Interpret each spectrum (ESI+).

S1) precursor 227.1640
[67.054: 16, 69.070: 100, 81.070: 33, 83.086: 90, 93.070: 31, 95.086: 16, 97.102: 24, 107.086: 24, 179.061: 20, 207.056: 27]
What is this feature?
Composition C13H23O3+; not identified further. This scan alone may not settle the call. Confidence 0.96. tR 1272 s.
Assigned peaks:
67.054 C5H7+
69.070 C5H9+
81.070 C6H9+
83.086 C6H11+
93.070 C7H9+
95.086 C7H11+
97.102 C7H13+
107.086 C8H11+

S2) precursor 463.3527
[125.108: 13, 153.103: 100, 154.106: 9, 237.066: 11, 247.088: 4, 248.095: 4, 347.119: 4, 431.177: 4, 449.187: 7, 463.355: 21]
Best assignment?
Formula candidates: C27H47N2O4+ 0.94. Top candidate: [M+H]+ of C27H46N2O4. Under C27H47N2O4+: assigned ions: 153.103 C8H13N2O+, 125.108 C7H13N2+. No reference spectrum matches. tR 1281 s.

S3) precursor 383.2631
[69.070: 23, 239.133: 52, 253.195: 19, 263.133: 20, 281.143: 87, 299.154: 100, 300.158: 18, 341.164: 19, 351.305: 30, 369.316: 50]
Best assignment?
Ion formula probably C18H39O8+. The call may need more than this one scan. Some main peaks are unassigned, so the spectrum may be mixed. tR 1294 s.

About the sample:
Sample origin: Pseudomonas aurantiaca
Mass spectrometer: maXis
Study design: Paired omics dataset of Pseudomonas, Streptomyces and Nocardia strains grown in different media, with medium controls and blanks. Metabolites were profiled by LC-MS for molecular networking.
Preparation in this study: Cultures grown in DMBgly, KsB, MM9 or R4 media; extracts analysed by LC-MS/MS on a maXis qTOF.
This injection: strain: PB-St2; medium: KsB
Study: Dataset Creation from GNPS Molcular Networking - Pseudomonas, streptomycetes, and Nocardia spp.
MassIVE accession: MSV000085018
